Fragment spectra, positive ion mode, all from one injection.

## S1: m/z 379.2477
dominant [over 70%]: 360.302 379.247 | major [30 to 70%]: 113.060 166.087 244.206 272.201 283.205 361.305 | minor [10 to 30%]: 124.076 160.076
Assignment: Best ion formula, uncertain: C22H35O5+. It comes off at 253 s.

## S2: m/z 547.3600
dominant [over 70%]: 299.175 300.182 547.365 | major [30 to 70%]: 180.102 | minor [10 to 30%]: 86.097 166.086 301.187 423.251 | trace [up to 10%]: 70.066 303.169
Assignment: By mass alone: 86.097 C5H12N+, 70.066 C4H8N+. No formula scored well. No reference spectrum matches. It comes off at 252 s.

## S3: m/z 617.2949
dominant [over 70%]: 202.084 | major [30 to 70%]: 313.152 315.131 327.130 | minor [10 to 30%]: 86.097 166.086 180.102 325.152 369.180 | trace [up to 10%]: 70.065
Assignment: By mass alone: 86.097 C5H12N+, 70.065 C4H8N+. Possible markers: 86.097 (leucine or isoleucine immonium). No formula scored well. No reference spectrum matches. It comes off at 252 s.

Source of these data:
Organism or sample type: Homo sapiens
Acquired on: Q Exactive
Study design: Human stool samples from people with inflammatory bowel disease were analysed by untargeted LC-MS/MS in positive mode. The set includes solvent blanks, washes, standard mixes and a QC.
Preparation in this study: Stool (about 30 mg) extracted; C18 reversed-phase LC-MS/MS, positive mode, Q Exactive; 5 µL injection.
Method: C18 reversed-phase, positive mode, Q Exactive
Material: feces
Clinical group: inflammatory bowel disease
Title: SEED - Hyperbaric
